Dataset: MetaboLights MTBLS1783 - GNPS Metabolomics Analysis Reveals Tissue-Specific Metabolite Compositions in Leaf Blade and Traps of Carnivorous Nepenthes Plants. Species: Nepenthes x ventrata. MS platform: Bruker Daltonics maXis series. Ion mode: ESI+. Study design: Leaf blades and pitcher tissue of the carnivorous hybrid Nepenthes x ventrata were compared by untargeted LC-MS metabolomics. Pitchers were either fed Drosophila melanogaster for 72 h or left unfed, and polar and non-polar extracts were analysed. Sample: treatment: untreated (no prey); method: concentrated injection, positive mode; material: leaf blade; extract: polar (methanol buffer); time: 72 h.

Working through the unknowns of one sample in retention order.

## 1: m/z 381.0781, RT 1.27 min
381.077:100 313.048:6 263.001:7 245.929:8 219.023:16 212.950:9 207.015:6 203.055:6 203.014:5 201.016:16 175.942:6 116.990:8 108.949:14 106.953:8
Ion formula probably C15H18NaO10+. A better scan would help confirm this.

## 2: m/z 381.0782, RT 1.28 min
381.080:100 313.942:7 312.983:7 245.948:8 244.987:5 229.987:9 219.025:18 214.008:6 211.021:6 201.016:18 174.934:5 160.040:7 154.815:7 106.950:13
Ion formula probably C15H18NaO10+.

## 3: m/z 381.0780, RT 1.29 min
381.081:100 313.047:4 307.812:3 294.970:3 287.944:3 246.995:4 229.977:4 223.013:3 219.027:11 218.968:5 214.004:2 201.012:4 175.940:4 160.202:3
Ion formula probably C15H18NaO10+. A better scan would help confirm this.

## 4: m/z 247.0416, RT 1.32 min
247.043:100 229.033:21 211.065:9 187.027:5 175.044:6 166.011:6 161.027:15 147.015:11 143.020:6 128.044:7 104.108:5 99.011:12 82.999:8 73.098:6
Ion formula probably C7H12NaO8+. A better scan would help confirm this.

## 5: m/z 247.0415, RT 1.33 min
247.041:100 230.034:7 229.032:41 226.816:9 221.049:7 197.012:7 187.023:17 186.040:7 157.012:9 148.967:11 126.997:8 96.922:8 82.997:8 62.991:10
Ion formula probably C7H12NaO8+.

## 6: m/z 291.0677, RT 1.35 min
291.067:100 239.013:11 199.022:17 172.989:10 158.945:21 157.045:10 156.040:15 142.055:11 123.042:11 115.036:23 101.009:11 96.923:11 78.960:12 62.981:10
Ion formula probably C9H16NaO9+.

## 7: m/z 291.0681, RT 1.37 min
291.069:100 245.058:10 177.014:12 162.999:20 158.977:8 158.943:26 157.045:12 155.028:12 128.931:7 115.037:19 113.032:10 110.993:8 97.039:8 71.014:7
Ion formula probably C9H16NaO9+. A better scan would help confirm this.

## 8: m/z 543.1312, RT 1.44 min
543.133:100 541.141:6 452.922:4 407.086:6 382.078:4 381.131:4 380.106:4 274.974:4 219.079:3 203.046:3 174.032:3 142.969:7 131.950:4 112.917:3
Ion formula probably C21H28NaO15+. A better scan would help confirm this.

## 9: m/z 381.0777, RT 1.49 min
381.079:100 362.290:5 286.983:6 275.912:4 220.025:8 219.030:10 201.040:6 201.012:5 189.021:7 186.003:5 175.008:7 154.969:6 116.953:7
Ion formula probably C15H18NaO10+. A better scan would help confirm this.

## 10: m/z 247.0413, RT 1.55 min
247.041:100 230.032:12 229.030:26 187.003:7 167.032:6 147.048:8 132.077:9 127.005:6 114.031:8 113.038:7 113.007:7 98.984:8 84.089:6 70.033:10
Ion formula probably C7H12NaO8+. A better scan would help confirm this.
Peak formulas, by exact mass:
- 247.041 C7H12NaO8+ precursor
- 229.030 C7H10NaO7+ (loss of H2O)
- 167.032 C6H8NaO4+ (loss of CH4O4)
- 113.007 CH5O6+ (loss of C6H7NaO2)

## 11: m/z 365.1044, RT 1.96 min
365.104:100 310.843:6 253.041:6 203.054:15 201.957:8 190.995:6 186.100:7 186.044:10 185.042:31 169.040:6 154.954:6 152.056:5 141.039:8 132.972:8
Ion C12H22NaO11+, likely [M+Na]+ of C12H22O11; structure open.

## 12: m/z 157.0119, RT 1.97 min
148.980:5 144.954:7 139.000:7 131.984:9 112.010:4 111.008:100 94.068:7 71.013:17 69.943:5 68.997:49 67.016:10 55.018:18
Ion C6H5O5+, likely [M+H]+ of C6H4O5; structure open.
Peak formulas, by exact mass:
- 111.008 C5H3O3+ (loss of CH2O2)
- 71.013 C3H3O2+ (loss of C3H2O3)
- 68.997 C3HO2+ (loss of C3H4O3)
- 55.018 C3H3O+ (loss of C3H2O4)
Chance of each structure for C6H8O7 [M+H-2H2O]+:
- 0.14 Citric acid, O=C(O)CC(O)(CC(=O)O)C(=O)O
- 0.86 other

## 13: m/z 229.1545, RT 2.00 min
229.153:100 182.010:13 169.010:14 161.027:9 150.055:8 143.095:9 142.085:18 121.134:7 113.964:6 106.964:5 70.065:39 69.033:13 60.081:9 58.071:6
Ion formula probably C11H21N2O3+. Likely class: Carboxylic acids and derivatives. A better scan would help confirm this.
Peak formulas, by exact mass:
- 229.153 C11H21N2O3+ precursor
- 142.085 C7H12NO2+ (loss of C4H9NO)
- 70.065 C4H8N+ (loss of C7H13NO3)
- 69.033 C4H5O+ (loss of C7H16N2O2)
- 60.081 C3H10N+ (loss of C8H11NO3)
Chance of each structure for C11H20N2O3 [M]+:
- 0.30 Tmap, CC(C(=O)N1CCCC1C(=O)[O-])[N+](C)(C)C
- 0.70 other

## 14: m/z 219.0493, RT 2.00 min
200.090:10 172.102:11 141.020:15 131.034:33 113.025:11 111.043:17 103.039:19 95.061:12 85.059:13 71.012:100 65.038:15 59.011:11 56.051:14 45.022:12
Ion formula probably C8H11O7+.
Peak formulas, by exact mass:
- 131.034 C5H7O4+ (loss of C3H4O3)
- 111.043 C6H7O2+ (loss of C2H4O5)
- 103.039 C4H7O3+ (loss of C4H4O4)
- 71.012 C3H3O2+ (loss of C5H8O5)
- 65.038 C5H5+ (loss of C3H6O7)
- 59.011 C2H3O2+ (loss of C6H8O5)
Chance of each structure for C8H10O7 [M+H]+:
- 0.14 CC1OC(=O)OC2COC(=O)OC2C1O
- 0.04 diacetyl 2-hydroxybutanedioate, CC(=O)OC(=O)CC(O)C(=O)OC(C)=O
- 0.82 other

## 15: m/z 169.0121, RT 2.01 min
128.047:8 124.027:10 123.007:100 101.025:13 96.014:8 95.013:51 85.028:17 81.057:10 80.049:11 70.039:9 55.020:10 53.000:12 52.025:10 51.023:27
Ion C7H5O5+, likely [M+H]+ of C7H4O5; structure open.
Peak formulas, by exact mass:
- 95.013 C5H3O2+ (loss of C2H2O3)
- 85.028 C4H5O2+ (loss of C3O3)
- 51.023 C4H3+ (loss of C3H2O5)

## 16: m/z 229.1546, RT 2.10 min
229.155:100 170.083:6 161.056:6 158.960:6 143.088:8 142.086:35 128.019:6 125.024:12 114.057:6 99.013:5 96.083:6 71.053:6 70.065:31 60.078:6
Ion formula C11H21N2O3+; adduct and structure open. Likely class: Carboxylic acids and derivatives. A better scan would help confirm this.
Peak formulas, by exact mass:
- 229.155 C11H21N2O3+ precursor
- 142.086 C7H12NO2+ (loss of C4H9NO)
- 125.024 C6H5O3+ (loss of C5H16N2)
- 70.065 C4H8N+ (loss of C7H13NO3)
Chance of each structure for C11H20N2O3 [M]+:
- 0.30 Tmap, CC(C(=O)N1CCCC1C(=O)[O-])[N+](C)(C)C
- 0.70 other

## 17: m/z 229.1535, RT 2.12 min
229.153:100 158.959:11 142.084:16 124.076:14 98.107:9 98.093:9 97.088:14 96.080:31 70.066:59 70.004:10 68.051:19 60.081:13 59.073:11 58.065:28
Ion formula C11H21N2O3+; adduct and structure open. A better scan would help confirm this.
Peak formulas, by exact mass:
- 229.153 C11H21N2O3+ precursor
- 124.076 C7H10NO+ (loss of C4H11NO2)
- 96.080 C6H10N+ (loss of C5H11NO3)
- 70.066 C4H8N+ (loss of C7H13NO3)
- 68.051 C4H6N+ (loss of C7H15NO3)
- 60.081 C3H10N+ (loss of C8H11NO3)
- 58.065 C3H8N+ (loss of C8H13NO3)
Chance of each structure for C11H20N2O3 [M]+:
- 0.30 Tmap, CC(C(=O)N1CCCC1C(=O)[O-])[N+](C)(C)C
- 0.70 other

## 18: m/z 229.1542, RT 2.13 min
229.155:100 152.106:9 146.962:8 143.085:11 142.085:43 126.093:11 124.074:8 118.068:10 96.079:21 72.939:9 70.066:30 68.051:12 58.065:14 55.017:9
Ion formula probably C11H21N2O3+.

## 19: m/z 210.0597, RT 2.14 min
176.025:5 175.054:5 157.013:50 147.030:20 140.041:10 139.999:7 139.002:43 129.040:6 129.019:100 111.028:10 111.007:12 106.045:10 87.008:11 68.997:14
[M+NH4]+ of C6H8O7, probably Citric acid, O=C(O)CC(O)(CC(=O)O)C(=O)O. Likely class: Carboxylic acids and derivatives.
Peak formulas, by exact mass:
- 157.013 C6H5O5+ (loss of 2 H2O + NH3)
- 129.019 C5H5O4+ (loss of CH7NO3)
- 111.028 C2H7O5+ (loss of C4H5NO2)
- 111.007 C5H3O3+ (loss of CH9NO4)
- 87.008 C3H3O3+ (loss of C3H9NO4)
- 68.997 C3HO2+ (loss of C3H11NO5)
Chance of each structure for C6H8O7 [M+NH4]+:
- 0.81 Citric acid, O=C(O)CC(O)(CC(=O)O)C(=O)O
- 0.19 other

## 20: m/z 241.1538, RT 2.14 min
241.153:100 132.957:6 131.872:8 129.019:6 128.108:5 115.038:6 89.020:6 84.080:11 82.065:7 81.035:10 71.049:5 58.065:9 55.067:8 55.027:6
Ion formula probably C12H21N2O3+.

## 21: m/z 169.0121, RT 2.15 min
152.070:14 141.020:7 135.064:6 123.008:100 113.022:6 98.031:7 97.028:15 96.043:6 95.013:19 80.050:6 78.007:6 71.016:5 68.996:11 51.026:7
Ion C7H5O5+, likely [M+H]+ of C7H4O5; structure open. A better scan would help confirm this.
Peak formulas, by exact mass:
- 113.022 C5H5O3+ (loss of C2O2)
- 97.028 C5H5O2+ (loss of C2O3)
- 95.013 C5H3O2+ (loss of C2H2O3)
- 68.996 C3HO2+ (loss of C4H4O3)
Chance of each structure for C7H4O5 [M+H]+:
- 0.12 3-(2,5-dioxofuran-3-yl)prop-2-enoic acid, O=C(O)C=CC1=CC(=O)OC1=O
- 0.06 6-hydroxy-3,4-dioxocyclohexa-1,5-diene-1-carboxylic acid, O=C(O)C1=CC(=O)C(=O)C=C1O
- 0.05 O=Cc1cc(C(=O)O)oc(=O)c1 (in silico)
- 0.04 6-formyl-4-oxopyran-2-carboxylic acid, O=Cc1cc(=O)cc(C(=O)O)o1
- 0.73 other

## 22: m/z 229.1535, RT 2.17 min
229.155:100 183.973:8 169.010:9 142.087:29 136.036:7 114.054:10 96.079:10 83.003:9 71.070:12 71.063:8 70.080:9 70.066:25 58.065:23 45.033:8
Ion C11H21N2O3+, likely [M+H]+ of C11H20N2O3; structure open.

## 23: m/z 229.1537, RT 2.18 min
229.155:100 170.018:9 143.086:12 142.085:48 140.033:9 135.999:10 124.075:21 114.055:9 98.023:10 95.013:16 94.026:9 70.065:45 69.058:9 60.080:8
Ion formula probably C11H21N2O3+.
Peak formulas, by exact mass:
- 229.155 C11H21N2O3+ precursor
- 142.085 C7H12NO2+ (loss of C4H9NO)
- 124.075 C7H10NO+ (loss of C4H11NO2)
- 114.055 C5H8NO2+ (loss of C6H13NO)
- 98.023 C4H4NO2+ (loss of C7H17NO)
- 95.013 C5H3O2+ (loss of C6H18N2O)
- 70.065 C4H8N+ (loss of C7H13NO3)
- 60.080 C3H10N+ (loss of C8H11NO3)

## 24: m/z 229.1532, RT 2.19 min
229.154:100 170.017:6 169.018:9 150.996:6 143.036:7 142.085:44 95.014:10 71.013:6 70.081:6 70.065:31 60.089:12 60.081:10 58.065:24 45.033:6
Ion formula probably C11H21N2O3+.
Peak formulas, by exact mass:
- 229.154 C11H21N2O3+ precursor
- 142.085 C7H12NO2+ (loss of C4H9NO)
- 95.014 C5H3O2+ (loss of C6H18N2O)
- 71.013 C3H3O2+ (loss of C8H18N2O)
- 70.065 C4H8N+ (loss of C7H13NO3)
- 60.081 C3H10N+ (loss of C8H11NO3)
- 58.065 C3H8N+ (loss of C8H13NO3)
- 45.033 C2H5O+ (loss of C9H16N2O2)

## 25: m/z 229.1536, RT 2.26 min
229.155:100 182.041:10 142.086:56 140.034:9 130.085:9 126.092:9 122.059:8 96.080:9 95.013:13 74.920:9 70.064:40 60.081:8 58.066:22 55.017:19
Ion C11H21N2O3+, likely [M+H]+ of C11H20N2O3; structure open.
Peak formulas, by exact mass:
- 229.155 C11H21N2O3+ precursor
- 142.086 C7H12NO2+ (loss of C4H9NO)
- 130.085 C6H12NO2+ (loss of C5H9NO)
- 126.092 C7H12NO+ (loss of C4H9NO2)
- 122.059 C7H8NO+ (loss of C4H13NO2)
- 96.080 C6H10N+ (loss of C5H11NO3)
- 95.013 C5H3O2+ (loss of C6H18N2O)
- 70.064 C4H8N+ (loss of C7H13NO3)
- 60.081 C3H10N+ (loss of C8H11NO3)
- 58.066 C3H8N+ (loss of C8H13NO3)
- 55.017 C3H3O+ (loss of C8H18N2O2)

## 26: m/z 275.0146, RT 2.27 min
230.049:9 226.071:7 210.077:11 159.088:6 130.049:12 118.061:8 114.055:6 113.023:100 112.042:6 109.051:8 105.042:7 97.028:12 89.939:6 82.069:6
Ion C8H12KO8+, likely [M+K]+ of C8H12O8; structure open. Another ion of the same compound would help confirm this.
Peak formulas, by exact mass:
- 113.023 C5H5O3+ (loss of C3H7KO5)
- 97.028 C5H5O2+ (loss of C3H7KO6)

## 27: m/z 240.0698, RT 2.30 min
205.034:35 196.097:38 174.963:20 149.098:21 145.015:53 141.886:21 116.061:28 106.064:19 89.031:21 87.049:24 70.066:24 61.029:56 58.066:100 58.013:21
Small ions: 70.066 C4H8N+, 61.029 C2H5O2+, 58.066 C3H8N+.

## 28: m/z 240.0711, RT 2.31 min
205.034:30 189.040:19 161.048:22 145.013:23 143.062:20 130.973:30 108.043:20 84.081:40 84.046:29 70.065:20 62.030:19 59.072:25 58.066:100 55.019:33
Losses from the precursor: H2O + NH3 to 205.034. Small ions: 84.081 C5H10N+, 58.066 C3H8N+.

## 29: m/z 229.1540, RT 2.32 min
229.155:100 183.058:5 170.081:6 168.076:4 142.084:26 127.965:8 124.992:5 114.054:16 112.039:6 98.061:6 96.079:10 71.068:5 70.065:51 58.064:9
Ion formula probably C11H21N2O3+.
Peak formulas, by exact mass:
- 229.155 C11H21N2O3+ precursor
- 170.081 C8H12NO3+ (loss of C3H9N)
- 114.054 C5H8NO2+ (loss of C6H13NO)
- 112.039 C5H6NO2+ (loss of C6H15NO)
- 96.079 C6H10N+ (loss of C5H11NO3)
- 70.065 C4H8N+ (loss of C7H13NO3)
- 58.064 C3H8N+ (loss of C8H13NO3)
